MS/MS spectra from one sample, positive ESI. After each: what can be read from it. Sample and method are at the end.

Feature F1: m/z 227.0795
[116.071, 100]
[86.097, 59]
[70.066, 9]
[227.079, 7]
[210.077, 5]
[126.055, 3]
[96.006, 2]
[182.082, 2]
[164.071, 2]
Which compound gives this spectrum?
[M+Na]+ of C11H12N2O2; best candidate, uncertain: Tryptophan, NC(Cc1c[nH]c2ccccc12)C(=O)O.
Structure candidates for C11H12N2O2 [M+Na]+, most likely first: Tryptophan, NC(Cc1c[nH]c2ccccc12)C(=O)O 0.58; something else 0.42
Assigned peaks: 70.066: C4H8N+ loss of C7H4NNaO2; 116.071: C5H10NO2+ loss of C6H2NNa; 227.079: precursor

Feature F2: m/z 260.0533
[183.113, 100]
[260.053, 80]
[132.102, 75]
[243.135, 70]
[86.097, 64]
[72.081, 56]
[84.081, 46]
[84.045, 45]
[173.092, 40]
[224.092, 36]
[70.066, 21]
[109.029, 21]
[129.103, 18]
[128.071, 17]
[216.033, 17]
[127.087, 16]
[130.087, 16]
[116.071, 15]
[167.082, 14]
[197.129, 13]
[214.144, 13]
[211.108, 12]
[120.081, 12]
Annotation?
The ion is C11H11NNaO5+. This ion alone may not settle the call. Some main peaks are unassigned, so the spectrum may be mixed.

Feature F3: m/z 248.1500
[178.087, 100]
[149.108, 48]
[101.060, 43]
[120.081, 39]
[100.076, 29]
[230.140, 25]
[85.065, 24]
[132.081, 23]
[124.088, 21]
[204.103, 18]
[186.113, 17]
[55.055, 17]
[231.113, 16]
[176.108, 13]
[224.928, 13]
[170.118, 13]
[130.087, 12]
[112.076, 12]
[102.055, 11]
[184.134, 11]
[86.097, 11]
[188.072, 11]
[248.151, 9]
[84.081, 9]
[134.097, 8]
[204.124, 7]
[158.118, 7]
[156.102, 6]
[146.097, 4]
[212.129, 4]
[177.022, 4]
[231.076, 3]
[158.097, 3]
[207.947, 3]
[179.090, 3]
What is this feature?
Ion formula probably C11H22NO5+.
Assigned peaks: 55.055: C4H7+ loss of C7H15NO5; 84.081: C5H10N+ loss of C6H12O5; 85.065: C5H9O+ loss of C6H13NO4; 86.097: C5H12N+ loss of C6H10O5; 100.076: C5H10NO+ loss of C6H12O4; 101.060: C5H9O2+ loss of C6H13NO3; 102.055: C4H8NO2+ loss of C7H14O3; 112.076: C6H10NO+ loss of C5H12O4; 120.081: C8H10N+ loss of C3H12O5; 130.087: C6H12NO2+ loss of C5H10O3; 132.081: C9H10N+ loss of C2H12O5; 134.097: C9H12N+ loss of C2H10O5; 146.097: C10H12N+ loss of CH10O5; 156.102: C8H14NO2+ loss of C3H8O3; 158.118: C8H16NO2+ loss of C3H6O3; 170.118: C9H16NO2+ loss of C2H6O3; 176.108: C11H14NO+ loss of H8O4; 178.087: C10H12NO2+ loss of CH10O3; 184.134: C10H18NO2+ loss of CH2O2 + H2O; 186.113: C9H16NO3+ loss of C2H6O2; 204.124: C9H18NO4+ loss of C2H4O; 212.129: C11H18NO3+ loss of 2 H2O; 230.140: C11H20NO4+ loss of H2O; 248.151: precursor

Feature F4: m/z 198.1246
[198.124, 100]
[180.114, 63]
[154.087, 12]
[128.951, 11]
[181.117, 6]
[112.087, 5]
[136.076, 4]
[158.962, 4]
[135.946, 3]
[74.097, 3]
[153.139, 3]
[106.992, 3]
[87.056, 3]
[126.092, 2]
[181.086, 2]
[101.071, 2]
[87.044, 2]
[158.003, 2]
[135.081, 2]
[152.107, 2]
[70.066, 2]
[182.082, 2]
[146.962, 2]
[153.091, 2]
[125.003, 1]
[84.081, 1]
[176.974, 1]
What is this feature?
Ion formula probably C9H16N3O2+.
Structure candidates for C9H15N3O2 [M+H]+, most likely first: O=C(O)CCCNCCc1cnc[nH]1 (in silico) 0.13; something else 0.87
Assigned peaks: 74.097: C4H12N+ loss of C5H4N2O2; 87.056: C3H7N2O+ loss of C6H9NO; 112.087: C5H10N3+ loss of C4H6O2; 136.076: C8H10NO+ loss of CH6N2O; 154.087: C8H12NO2+ loss of CH4N2; 180.114: C9H14N3O+ loss of H2O; 198.124: precursor

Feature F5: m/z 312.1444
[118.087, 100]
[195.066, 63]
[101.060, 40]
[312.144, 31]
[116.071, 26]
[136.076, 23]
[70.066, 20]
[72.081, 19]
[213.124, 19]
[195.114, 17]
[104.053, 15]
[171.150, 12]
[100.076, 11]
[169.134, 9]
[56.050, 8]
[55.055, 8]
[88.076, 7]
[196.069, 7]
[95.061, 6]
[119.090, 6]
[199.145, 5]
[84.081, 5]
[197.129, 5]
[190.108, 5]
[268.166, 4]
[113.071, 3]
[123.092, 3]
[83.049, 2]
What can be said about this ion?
Tentative formulas, best first: C15H22NO6+ (score 0.55, explains 66%). Under C15H22NO6+: fragment formulas: 195.066 C10H11O4+, 190.108 C8H16NO4+, 136.076 C8H10NO+, 118.087 C5H12NO2+, 116.071 C5H10NO2+, 101.060 C5H9O2+, 100.076 C5H10NO+, 88.076 C4H10NO+, 84.081 C5H10N+, 72.081 C4H10N+, 70.066 C4H8N+, 56.050 C3H6N+, 55.055 C4H7+.

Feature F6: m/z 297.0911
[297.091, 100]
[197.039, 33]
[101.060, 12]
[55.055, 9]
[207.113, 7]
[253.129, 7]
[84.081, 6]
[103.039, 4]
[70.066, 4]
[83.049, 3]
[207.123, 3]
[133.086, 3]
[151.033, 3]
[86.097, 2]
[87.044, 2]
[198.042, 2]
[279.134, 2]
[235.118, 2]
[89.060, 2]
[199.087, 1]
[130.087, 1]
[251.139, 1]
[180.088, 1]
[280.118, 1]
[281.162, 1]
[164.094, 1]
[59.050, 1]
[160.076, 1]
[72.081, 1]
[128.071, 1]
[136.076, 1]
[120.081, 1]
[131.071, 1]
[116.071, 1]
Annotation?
Tentative formulas, best first: C13H17N2O4S+ (score 0.38, explains 80%). Fragments with one fitting formula: 103.039 C4H7O3+, 101.060 C5H9O2+, 87.044 C4H7O2+, 86.097 C5H12N+, 84.081 C5H10N+, 83.049 C5H7O+, 70.066 C4H8N+, 55.055 C4H7+.

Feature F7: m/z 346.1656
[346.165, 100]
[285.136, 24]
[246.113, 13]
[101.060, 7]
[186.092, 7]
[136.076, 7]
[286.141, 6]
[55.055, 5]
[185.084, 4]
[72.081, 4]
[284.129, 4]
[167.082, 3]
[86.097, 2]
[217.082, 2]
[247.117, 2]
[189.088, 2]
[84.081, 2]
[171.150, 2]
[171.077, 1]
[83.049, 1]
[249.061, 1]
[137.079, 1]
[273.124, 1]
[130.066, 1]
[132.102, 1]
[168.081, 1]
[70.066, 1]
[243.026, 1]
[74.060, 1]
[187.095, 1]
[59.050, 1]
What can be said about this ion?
Fragments with one fitting formula: 171.150 C9H19N2O+, 171.077 C7H11N2O3+, 167.082 C8H11N2O2+, 136.076 C8H10NO+, 101.060 C5H9O2+, 86.097 C5H12N+, 84.081 C5H10N+, 83.049 C5H7O+, 72.081 C4H10N+, 55.055 C4H7+.

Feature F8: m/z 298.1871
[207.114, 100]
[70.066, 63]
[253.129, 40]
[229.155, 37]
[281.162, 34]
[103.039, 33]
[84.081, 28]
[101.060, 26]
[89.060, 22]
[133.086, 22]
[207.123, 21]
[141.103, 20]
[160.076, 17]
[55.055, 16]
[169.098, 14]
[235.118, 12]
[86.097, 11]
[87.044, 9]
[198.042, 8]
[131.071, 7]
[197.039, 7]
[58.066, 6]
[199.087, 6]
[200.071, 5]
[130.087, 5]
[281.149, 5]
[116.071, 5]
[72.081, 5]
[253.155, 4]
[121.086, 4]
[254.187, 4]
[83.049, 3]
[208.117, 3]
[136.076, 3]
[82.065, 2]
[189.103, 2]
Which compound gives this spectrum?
Precursor loses C2H7N to 253.129, C3H9NO2 to 207.123. Fragments with one fitting formula: 169.098 C8H13N2O2+, 141.103 C7H13N2O+, 133.086 C6H13O3+, 89.060 C4H9O2+, 87.044 C4H7O2+, 86.097 C5H12N+, 84.081 C5H10N+, 70.066 C4H8N+, 58.066 C3H8N+, 55.055 C4H7+.

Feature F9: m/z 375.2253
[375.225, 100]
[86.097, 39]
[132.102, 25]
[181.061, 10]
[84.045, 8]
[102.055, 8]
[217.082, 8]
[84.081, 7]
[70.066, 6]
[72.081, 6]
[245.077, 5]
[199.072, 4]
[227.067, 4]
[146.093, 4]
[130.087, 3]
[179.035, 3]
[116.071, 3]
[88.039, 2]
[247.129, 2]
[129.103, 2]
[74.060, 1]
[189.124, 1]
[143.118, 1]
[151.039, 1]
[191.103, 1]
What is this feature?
Fragments with one fitting formula: 146.093 C5H12N3O2+, 132.102 C6H14NO2+, 130.087 C6H12NO2+, 116.071 C5H10NO2+, 102.055 C4H8NO2+, 88.039 C3H6NO2+, 86.097 C5H12N+, 84.081 C5H10N+, 84.045 C4H6NO+, 72.081 C4H10N+, 70.066 C4H8N+.

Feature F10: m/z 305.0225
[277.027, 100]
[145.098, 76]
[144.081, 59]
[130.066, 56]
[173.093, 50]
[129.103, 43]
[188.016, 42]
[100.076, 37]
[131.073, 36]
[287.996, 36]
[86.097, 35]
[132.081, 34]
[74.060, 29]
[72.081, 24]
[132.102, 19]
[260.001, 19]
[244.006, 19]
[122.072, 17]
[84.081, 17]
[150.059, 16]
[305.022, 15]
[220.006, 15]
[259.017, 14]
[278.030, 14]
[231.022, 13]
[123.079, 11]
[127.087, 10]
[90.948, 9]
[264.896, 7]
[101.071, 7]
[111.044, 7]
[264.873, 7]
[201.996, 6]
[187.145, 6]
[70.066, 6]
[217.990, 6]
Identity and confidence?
Tentative formulas, best first: C8H16Cl2N2O4P+ (score 0.12, explains 93%). Precursor loses NH3 to 287.996, CO to 277.027, CH3NO to 260.001, CH2O2 to 259.017. Fragments with one fitting formula: 130.066 C9H8N+, 101.071 C4H9N2O+, 100.076 C5H10NO+, 86.097 C5H12N+, 84.081 C5H10N+, 74.060 C3H8NO+, 72.081 C4H10N+, 70.066 C4H8N+.

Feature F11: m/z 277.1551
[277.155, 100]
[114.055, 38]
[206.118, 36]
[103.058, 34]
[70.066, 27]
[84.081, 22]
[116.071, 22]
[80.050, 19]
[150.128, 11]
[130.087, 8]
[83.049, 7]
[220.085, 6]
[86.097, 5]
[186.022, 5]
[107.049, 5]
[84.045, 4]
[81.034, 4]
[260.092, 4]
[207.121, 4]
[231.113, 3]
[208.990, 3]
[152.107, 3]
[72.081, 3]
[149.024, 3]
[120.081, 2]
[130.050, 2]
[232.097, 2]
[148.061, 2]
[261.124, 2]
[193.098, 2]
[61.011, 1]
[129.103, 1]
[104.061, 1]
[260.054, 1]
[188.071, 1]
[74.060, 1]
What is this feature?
Fragments with one fitting formula: 152.107 C9H14NO+, 150.128 C10H16N+, 130.087 C6H12NO2+, 130.050 C5H8NO3+, 120.081 C8H10N+, 116.071 C5H10NO2+, 114.055 C5H8NO2+, 107.049 C7H7O+, 86.097 C5H12N+, 84.081 C5H10N+, 84.045 C4H6NO+, 83.049 C5H7O+, 81.034 C5H5O+, 80.050 C5H6N+, 72.081 C4H10N+, 70.066 C4H8N+.

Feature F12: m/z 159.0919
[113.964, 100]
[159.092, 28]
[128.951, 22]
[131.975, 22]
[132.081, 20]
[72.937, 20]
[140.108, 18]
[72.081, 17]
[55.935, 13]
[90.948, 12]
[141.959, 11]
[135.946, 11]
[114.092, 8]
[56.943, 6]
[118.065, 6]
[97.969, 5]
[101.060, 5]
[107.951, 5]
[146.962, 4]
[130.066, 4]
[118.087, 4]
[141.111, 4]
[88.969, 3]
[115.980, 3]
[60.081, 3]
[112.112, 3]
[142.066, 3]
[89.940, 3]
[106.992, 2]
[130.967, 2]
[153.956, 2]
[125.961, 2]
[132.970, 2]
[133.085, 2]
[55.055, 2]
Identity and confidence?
Ion formula probably C10H11N2+. Some main peaks are unassigned, so the spectrum may be mixed.

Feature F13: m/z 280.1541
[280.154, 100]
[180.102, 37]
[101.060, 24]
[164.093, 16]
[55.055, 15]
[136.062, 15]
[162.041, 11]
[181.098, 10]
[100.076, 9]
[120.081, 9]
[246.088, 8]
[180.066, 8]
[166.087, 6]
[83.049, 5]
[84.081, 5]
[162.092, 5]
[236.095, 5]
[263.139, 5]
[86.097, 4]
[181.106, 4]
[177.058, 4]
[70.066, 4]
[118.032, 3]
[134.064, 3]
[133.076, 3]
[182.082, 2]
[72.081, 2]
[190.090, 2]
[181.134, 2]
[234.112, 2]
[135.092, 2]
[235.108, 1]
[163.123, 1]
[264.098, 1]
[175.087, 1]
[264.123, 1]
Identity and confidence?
Fragments with one fitting formula: 164.093 C7H10N5+, 136.062 C5H6N5+, 133.076 C8H9N2+, 120.081 C8H10N+, 101.060 C5H9O2+, 100.076 C5H10NO+, 86.097 C5H12N+, 84.081 C5H10N+, 83.049 C5H7O+, 72.081 C4H10N+, 70.066 C4H8N+, 55.055 C4H7+.

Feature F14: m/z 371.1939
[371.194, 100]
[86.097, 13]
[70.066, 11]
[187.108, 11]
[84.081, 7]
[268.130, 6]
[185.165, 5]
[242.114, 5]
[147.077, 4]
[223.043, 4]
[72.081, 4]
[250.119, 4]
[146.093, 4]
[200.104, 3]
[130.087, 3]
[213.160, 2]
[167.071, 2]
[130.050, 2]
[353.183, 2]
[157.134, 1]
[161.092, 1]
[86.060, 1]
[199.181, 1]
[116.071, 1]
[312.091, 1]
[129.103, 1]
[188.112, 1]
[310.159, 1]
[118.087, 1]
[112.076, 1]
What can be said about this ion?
Ion formula probably C16H27N4O6+. The call may need more than this one scan.
Assigned peaks: 70.066: C4H8N+; 72.081: C4H10N+; 84.081: C5H10N+; 86.060: C4H8NO+; 86.097: C5H12N+; 112.076: C6H10NO+; 116.071: C5H10NO2+; 118.087: C5H12NO2+; 129.103: C6H13N2O+; 130.050: C5H8NO3+; 130.087: C6H12NO2+; 146.093: C5H12N3O2+; 147.077: C5H11N2O3+; 157.134: C8H17N2O+; 161.092: C6H13N2O3+; 167.071: C9H11O3+; 185.165: C10H21N2O+ loss of C6H6N2O5; 187.108: C8H15N2O3+ loss of C8H12N2O3; 199.181: C11H23N2O+ loss of C5H4N2O5; 200.104: C8H14N3O3+ loss of C8H13NO3; 213.160: C11H21N2O2+ loss of C5H6N2O4; 242.114: C10H16N3O4+ loss of C6H11NO2; 250.119: C12H16N3O3+ loss of C4H11NO3; 268.130: C12H18N3O4+ loss of C4H9NO2; 353.183: C16H25N4O5+ loss of H2O; 371.194: precursor

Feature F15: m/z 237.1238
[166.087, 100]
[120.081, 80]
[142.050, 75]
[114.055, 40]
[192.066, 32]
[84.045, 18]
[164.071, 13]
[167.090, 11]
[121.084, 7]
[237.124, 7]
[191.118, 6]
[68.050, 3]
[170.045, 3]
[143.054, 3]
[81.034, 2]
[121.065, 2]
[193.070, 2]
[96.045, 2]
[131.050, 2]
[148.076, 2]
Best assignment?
[M+H]+ of C12H16N2O3; a weak lead is Ala-phe, CC(N)C(=O)NC(Cc1ccccc1)C(=O)O or something close to it. Class: Carboxylic acids and derivatives.
Structure candidates for C12H16N2O3 [M+H]+, most likely first: Ala-phe, CC(N)C(=O)NC(Cc1ccccc1)C(=O)O 0.10; something else 0.90
Assigned peaks: 84.045: C4H6NO+ loss of C8H11NO2; 114.055: C5H8NO2+ loss of C7H9NO; 120.081: C8H10N+ loss of C4H7NO3; 142.050: C6H8NO3+ loss of C6H9N; 164.071: C9H10NO2+ loss of C3H7NO; 166.087: C9H12NO2+ loss of C3H5NO; 191.118: C11H15N2O+ loss of CH2O2; 192.066: C10H10NO3+ loss of C2H7N; 237.124: precursor

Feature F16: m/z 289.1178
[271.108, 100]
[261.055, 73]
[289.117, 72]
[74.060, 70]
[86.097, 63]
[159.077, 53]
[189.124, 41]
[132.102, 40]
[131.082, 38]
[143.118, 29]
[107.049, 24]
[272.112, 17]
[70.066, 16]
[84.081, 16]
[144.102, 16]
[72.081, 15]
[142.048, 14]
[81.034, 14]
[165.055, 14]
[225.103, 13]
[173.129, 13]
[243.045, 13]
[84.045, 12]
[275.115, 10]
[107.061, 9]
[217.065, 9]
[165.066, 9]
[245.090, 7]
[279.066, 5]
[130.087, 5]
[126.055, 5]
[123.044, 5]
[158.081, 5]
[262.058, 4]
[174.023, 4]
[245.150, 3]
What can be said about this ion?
Precursor loses H2O to 271.108, CH2O2 + H2O to 225.103. Fragments with one fitting formula: 159.077 C6H11N2O3+, 144.102 C7H14NO2+, 143.118 C7H15N2O+, 132.102 C6H14NO2+, 131.082 C5H11N2O2+, 130.087 C6H12NO2+, 126.055 C6H8NO2+, 107.061 C6H7N2+, 107.049 C7H7O+, 86.097 C5H12N+, 84.081 C5H10N+, 84.045 C4H6NO+, 81.034 C5H5O+, 74.060 C3H8NO+, 72.081 C4H10N+, 70.066 C4H8N+.
